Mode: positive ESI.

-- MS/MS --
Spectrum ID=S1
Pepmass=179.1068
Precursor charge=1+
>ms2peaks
55.0547; 303 (C4H7+)
79.0545; 43 (C6H7+)
81.0702; 58 (C6H9+ (C5H6O2 lost))
109.0651; 71 (C7H9O+ (C4H6O lost))
123.0442; 154 (C7H7O2+ (C4H8 lost))
124.0521; 42
125.0599; 117 (C7H9O2+ (C4H6 lost))
137.0600; 999 (C8H9O2+ (C3H6 lost))
151.0757; 66 (C9H11O2+ (C2H4 lost))
179.1070; 548 (precursor)
ID: Likely formula C11H14O2 ([M+H]+, ion C11H15O2+). RT = 958 s

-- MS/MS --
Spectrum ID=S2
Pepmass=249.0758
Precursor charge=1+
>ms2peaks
84.9598; 99
91.0547; 34 (C7H7+)
105.0697; 45 (C8H9+)
119.0859; 32 (C9H11+)
184.9521; 42
189.0544; 37 (C11H9O3+ (C2H4O2 lost))
202.9619; 90
203.0704; 220 (C12H11O3+ (CH2O2 lost))
231.0663; 43 (C13H11O4+ (H2O lost))
249.0762; 999 (precursor)
ID: Likely formula C13H12O5 ([M+H]+, ion C13H13O5+). RT = 961 s

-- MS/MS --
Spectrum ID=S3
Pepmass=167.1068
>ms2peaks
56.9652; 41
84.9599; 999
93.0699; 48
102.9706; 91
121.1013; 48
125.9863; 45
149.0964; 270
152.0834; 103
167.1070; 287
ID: Tentative composition C10H15O2+. Some main peaks are unassigned, so the spectrum may be mixed. RT = 963 s

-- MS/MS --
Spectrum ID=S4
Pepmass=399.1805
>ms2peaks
121.0650; 78 (C8H9O+)
149.0965; 79 (C10H13O+)
162.0675; 69
177.0909; 441 (C11H13O2+)
205.0860; 903 (C12H13O3+)
311.1281; 54 (C19H19O4+ (C4H8O2 lost))
327.1238; 124 (C19H19O5+ (C4H8O lost))
337.3885; 62
381.1685; 501
399.1818; 999 (precursor)
ID: Likely formula C23H26O6 ([M+H]+, ion C23H27O6+). RT = 972 s

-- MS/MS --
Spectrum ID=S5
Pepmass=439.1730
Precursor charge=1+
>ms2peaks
97.0553; 57
148.0512; 64
245.0794; 107 (C12H14NaO4+)
421.1643; 539 (C23H26NaO6+ (H2O lost))
439.1716; 999 (precursor)
ID: Tentative composition C23H28NaO7+. RT = 972 s

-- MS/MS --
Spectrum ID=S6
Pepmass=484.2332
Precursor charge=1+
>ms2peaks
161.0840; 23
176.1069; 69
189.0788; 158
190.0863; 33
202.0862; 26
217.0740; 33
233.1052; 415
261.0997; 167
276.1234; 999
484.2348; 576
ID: Ranked ion formulas (unconfirmed): C27H34NO7+ 0.89. The first would be C27H33NO7 as [M+H]+. Under C27H34NO7+: fragments: 276.1234 C15H18NO4+, 176.1069 C11H14NO+. RT = 974 s

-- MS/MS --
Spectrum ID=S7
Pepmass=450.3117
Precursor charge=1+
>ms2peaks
98.0967; 842 (C6H12N+)
233.8679; 34
241.9460; 37
419.2700; 391 (C27H35N2O2+ (CH5N lost))
450.3118; 999 (precursor)
ID: Likely formula C28H39N3O2 ([M+H]+, ion C28H40N3O2+). RT = 976 s

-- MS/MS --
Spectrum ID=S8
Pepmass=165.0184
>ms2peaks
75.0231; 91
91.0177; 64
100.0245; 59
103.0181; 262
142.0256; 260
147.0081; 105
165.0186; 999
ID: Likely formula C8H4O4 ([M+H]+, ion C8H5O4+). RT = 976 s

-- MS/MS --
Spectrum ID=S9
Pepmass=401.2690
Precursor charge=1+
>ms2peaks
91.0546; 54 (C7H7+)
97.0651; 60 (C6H9O+)
105.0700; 56 (C8H9+)
119.0859; 51 (C9H11+)
137.0966; 57 (C9H13O+)
165.0913; 315 (C10H13O2+)
267.1743; 69 (C19H23O+)
339.1594; 133
383.1848; 179
401.2693; 999 (precursor)
ID: Likely formula C25H36O4 ([M+H]+, ion C25H37O4+). RT = 995 s.
Chance of each structure for C25H36O4 [M+H]+: CCCCCC(=O)OC1CCC2(C)C(=CC(=O)C3C4CCC(=O)C4(C)CCC32)C1 (0.08); CCCCCC(=O)OC1=C2CCC3C4CCC(=O)C4(C)CCC3C2(C)CCC1=O (0.04); not listed (0.88)

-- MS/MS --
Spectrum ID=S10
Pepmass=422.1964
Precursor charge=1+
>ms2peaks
71.9373; 22
101.9701; 24
178.0475; 28
188.1071; 36 (C12H14NO+)
204.1021; 503 (C12H14NO2+)
207.1017; 96 (C12H15O3+)
216.1021; 386 (C13H14NO2+)
270.1100; 25
422.1972; 999 (precursor)
ID: Tentative composition C25H28NO5+. RT = 1007 s.
Chance of each structure for C25H27NO5 [M+H]+: CCc1oc(-c2ccc(OC)cc2)nc1CCOc1ccc2c(c1)CCC2CC(=O)O (0.12); C=CCOc1ccc(C2C3=C(CCCC3=O)N(CCC(=O)O)C3=C2C(=O)CCC3)cc1 (0.04); not listed (0.84)

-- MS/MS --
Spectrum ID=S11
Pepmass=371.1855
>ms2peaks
91.0545; 28
135.0806; 65 (C9H11O+)
145.1014; 32
173.0967; 22
191.1066; 259 (C12H15O2+)
219.1018; 999 (C13H15O3+)
293.2476; 31
325.0600; 53
353.2684; 92
371.1852; 295 (precursor)
ID: Likely formula C22H26O5 ([M+H]+, ion C22H27O5+). RT = 1016 s

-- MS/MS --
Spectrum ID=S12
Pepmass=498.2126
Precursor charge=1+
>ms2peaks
51.0318; 26
203.0947; 115 (C12H13NO2+•)
204.1030; 31 (C12H14NO2+)
216.1024; 53 (C13H14NO2+)
248.1284; 125 (C14H18NO3+)
260.1286; 236 (C15H18NO3+)
417.2838; 29
492.0066; 34
498.2135; 999 (precursor)
ID: Tentative composition C27H32NO8+. RT = 1019 s.
Chance of each structure for C27H31NO8 [M+H]+: COc1cc(C=CC(=O)OC2CC3C(O)C(OC(=O)c4ccccc4)C(C2)N3C)cc(OC)c1OC (0.42); not listed (0.58)

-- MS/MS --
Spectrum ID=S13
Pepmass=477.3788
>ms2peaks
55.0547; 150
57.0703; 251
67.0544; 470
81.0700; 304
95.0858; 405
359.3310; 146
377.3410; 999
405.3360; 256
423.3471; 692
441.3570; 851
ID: Losses from the precursor: 3 H2O to 423.3471. Low-mass fragments fit 95.0858 C7H11+, 81.0700 C6H9+, 67.0544 C5H7+, 57.0703 C4H9+, 55.0547 C4H7+. RT = 1025 s

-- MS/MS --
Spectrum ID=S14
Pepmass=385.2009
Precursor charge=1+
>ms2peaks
152.0838; 46 (C9H12O2+•)
165.0907; 282 (C10H13O2+)
166.0989; 220 (C10H14O2+•)
167.1067; 132 (C10H15O2+)
177.0909; 70 (C11H13O2+)
219.1013; 44 (C13H15O3+)
385.2018; 999 (precursor)
ID: Tentative composition C23H29O5+. RT = 1026 s.
Chance of each structure for C23H28O5 [M+H]+: COC(=O)c1cc(CCC2(C)CCc3c(C)c(O)c(C)c(C)c3O2)ccc1O (0.12); not listed (0.88)

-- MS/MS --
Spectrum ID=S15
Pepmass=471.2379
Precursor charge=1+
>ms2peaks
55.0182; 40 (C3H3O+)
69.0703; 146 (C5H9+)
109.0645; 35 (C7H9O+)
125.0962; 34 (C8H13O+)
137.0596; 42 (C8H9O2+)
149.0963; 71 (C10H13O+)
177.0911; 182 (C11H13O2+)
253.1428; 212
453.2262; 120
471.2388; 999 (precursor)
ID: Tentative composition C27H35O7+. RT = 1027 s.
Chance of each structure for C27H34O7 [M+H]+: CCCc1c(OCCCOc2ccc3c(c2)OC(CCCC(=O)O)CC3)ccc(C(C)=O)c1O (0.10); Cc1cc(O)cc2c1OC(C)(CC(=O)CC1(C(=O)O)CC3C(O)=CC(O)=CC1(C)C3(C)C)CC2 (in silico) (0.05); CCCc1c(OCCCOc2ccc3c(c2)OC(C)(CCC(=O)O)CC3)ccc(C(C)=O)c1O (0.05); not listed (0.80)

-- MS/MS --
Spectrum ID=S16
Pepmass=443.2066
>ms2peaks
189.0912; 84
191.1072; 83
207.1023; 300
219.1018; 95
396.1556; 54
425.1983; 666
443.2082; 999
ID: The ion is C25H31O7+. RT = 1030 s

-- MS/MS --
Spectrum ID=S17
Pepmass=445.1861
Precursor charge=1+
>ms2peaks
55.0546; 31 (C4H7+)
189.0912; 30 (C12H13O2+)
337.1424; 32
367.1556; 36 (C22H23O5+ (C2H6O3 lost))
381.1684; 52
399.1813; 362 (C23H27O6+ (CH2O2 lost))
409.1653; 170 (C24H25O6+ (2 H2O lost))
417.1920; 44 (C23H29O7+ (CO lost))
427.1764; 55 (C24H27O7+ (H2O lost))
445.1853; 999 (precursor)
ID: Likely formula C24H28O8 ([M+H]+, ion C24H29O8+). RT = 1031 s

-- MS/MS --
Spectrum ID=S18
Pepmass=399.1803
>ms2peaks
57.0703; 94 (C4H9+)
177.0910; 111 (C11H13O2+)
205.0862; 288 (C12H13O3+)
283.0964; 123 (C17H15O4+)
284.1051; 231 (C17H16O4+•)
293.2470; 124
353.2683; 525
355.1541; 239 (C21H23O5+ (C2H4O lost))
381.1706; 283 (C23H25O5+ (H2O lost))
399.1801; 999 (precursor)
ID: Likely formula C23H26O6 ([M+H]+, ion C23H27O6+). RT = 1032 s

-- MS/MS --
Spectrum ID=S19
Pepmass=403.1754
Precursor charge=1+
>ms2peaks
107.0853; 44 (C8H11+)
135.0802; 51 (C9H11O+)
151.0760; 73 (C9H11O2+)
165.0910; 147 (C10H13O2+)
255.1733; 42
357.1703; 451 (C21H25O5+ (CH2O2 lost))
367.1544; 236 (C22H23O5+ (2 H2O lost))
375.1810; 89 (C21H27O6+ (CO lost))
385.1629; 380
403.1746; 999 (precursor)
ID: Likely formula C22H26O7 ([M+H]+, ion C22H27O7+). RT = 1041 s.
Chance of each structure for C22H26O7 [M+H]+: COC1=CC(C)C2CC3OC(=O)CC4C(C=O)=C(OC)C(=O)C(C2(C)C1=O)C34C (in silico) (0.18); C=C1C(=O)C23C(=O)C(O)C4C(C)(C)C5OCC4(C(=O)C5=COC)C2CCC1C3O (0.04); not listed (0.78)

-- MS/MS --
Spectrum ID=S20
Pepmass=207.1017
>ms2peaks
115.9641; 58
137.0593; 32 (C8H9O2+ (C4H6O lost))
174.0682; 144 (C11H10O2+•)
189.0917; 172 (C12H13O2+ (H2O lost))
207.1019; 999 (precursor)
ID: Tentative composition C12H15O3+. RT = 1041 s

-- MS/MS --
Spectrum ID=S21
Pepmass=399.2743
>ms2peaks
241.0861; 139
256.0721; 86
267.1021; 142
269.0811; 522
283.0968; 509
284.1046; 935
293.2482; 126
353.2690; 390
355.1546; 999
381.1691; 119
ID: Tentative composition C22H39O6+. Another ion of the same compound would help confirm this. Some main peaks are unassigned, so the spectrum may be mixed. RT = 1041 s

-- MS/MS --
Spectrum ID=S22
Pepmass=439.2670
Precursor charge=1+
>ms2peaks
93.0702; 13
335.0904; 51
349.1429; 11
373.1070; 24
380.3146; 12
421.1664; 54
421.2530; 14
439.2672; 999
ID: The ion is C22H40NaO7+. Another ion of the same compound would help confirm this. RT = 1042 s

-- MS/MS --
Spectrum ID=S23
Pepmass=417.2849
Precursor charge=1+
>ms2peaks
67.0545; 179 (C5H7+)
81.0701; 187 (C6H9+)
137.0962; 157 (C9H13O+)
165.0915; 760 (C10H13O2+)
183.1019; 182 (C10H15O3+)
207.1019; 132 (C12H15O3+)
217.0865; 144 (C13H13O3+)
293.2477; 134 (C19H33O2+)
353.2689; 999 (C21H37O4+ (CH2O2 + H2O lost))
373.1423; 480
ID: [M+H]+ of C22H40O7; probably Agaric Acid, CCCCCCCCCCCCCCCCC(C(=O)O)C(O)(CC(=O)O)C(=O)O or a near isomer. RT = 1043 s.
Chance of each structure for C22H40O7 [M+H]+: Agaric Acid, CCCCCCCCCCCCCCCCC(C(=O)O)C(O)(CC(=O)O)C(=O)O (0.78); CCCCC(CC)CC(CC(CC)CCCC)(C(=O)O)C(O)(CC(=O)O)C(=O)O (0.07); 1-hydroxynonadecane-1,1,2-tricarboxylic acid, CCCCCCCCCCCCCCCCCC(C(=O)O)C(O)(C(=O)O)C(=O)O (0.04); 3-hydroxynonadecane-1,2,3-tricarboxylic acid, CCCCCCCCCCCCCCCCC(O)(C(=O)O)C(CC(=O)O)C(=O)O (0.03); not listed (0.08)

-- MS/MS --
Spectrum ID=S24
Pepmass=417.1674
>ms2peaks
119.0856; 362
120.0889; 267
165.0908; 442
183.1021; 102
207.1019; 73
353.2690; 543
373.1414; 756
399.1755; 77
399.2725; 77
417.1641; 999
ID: Low-mass fragments fit 119.0856 C9H11+. RT = 1045 s

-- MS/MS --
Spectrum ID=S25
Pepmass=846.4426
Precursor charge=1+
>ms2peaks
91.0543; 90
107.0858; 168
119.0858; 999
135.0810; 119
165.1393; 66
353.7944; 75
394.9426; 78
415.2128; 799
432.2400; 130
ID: Low-mass fragments fit 165.1393 C10H17N2+, 135.0810 C9H11O+, 119.0858 C9H11+, 107.0858 C8H11+, 91.0543 C7H7+. RT = 1048 s

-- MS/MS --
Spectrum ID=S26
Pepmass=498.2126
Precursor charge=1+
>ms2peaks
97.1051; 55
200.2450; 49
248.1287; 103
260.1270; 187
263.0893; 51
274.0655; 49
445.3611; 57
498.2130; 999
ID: Tentative composition C27H32NO8+. RT = 1050 s

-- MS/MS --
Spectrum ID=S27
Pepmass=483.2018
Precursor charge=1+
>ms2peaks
67.0546; 453 (C5H7+)
95.0493; 535 (C6H7O+)
181.0492; 47 (C9H9O4+)
193.0866; 52 (C11H13O3+)
217.0858; 113 (C13H13O3+)
235.0965; 51 (C13H15O4+)
249.0877; 51
249.1123; 999 (C14H17O4+)
465.1913; 53 (C27H29O7+ (H2O lost))
483.2023; 393 (precursor)
ID: Likely formula C27H30O8 ([M+H]+, ion C27H31O8+). RT = 1052 s.
Chance of each structure for C27H30O8 [M+H]+: C=CC=CC(=O)C1C(C2(C)OC(=O)C(C)=C2O)C2C(=C(O)C=CC=CC)C(=O)C1(C)C(=O)C2(C)O (0.14); Demethylbisorbibutenolide, CC=CC=CC(=O)C1C2C(=O)C(=C(O)C=CC=CC)C(C1C1(C)OC(=O)C(C)=C1O)C(C)(O)C2=O (0.08); CC=CC=CC(=O)C1=C(O)C2(C)C(=O)C(C)(O)C1C(C1OC(=O)C(C)=C1O)C2C(=O)C=CC=CC (in silico) (0.06); not listed (0.72)

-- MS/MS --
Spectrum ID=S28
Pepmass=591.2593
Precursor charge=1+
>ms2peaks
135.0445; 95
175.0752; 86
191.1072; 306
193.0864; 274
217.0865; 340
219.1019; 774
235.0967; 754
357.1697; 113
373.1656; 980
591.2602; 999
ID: Ranked ion formulas (unconfirmed): C34H39O9+ 0.87. Under C34H39O9+: assigned ions: 373.1656 C21H25O6+, 357.1697 C21H25O5+, 235.0967 C13H15O4+, 219.1019 C13H15O3+, 217.0865 C13H13O3+, 193.0864 C11H13O3+, 191.1072 C12H15O2+, 175.0752 C11H11O2+, 135.0445 C8H7O2+. RT = 1053 s

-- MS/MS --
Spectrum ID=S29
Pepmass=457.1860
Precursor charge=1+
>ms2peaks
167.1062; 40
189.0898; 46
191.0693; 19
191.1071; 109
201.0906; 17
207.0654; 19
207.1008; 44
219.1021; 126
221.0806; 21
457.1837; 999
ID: Unassigned. RT = 1057 s

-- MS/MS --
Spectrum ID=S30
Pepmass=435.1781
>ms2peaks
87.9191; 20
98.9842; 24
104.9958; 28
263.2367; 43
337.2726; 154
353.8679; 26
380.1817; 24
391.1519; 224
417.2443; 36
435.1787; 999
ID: Tentative composition C24H28NaO6+. Another ion of the same compound would help confirm this. RT = 1062 s

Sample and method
Sample origin: Eurotium cristatum
Title: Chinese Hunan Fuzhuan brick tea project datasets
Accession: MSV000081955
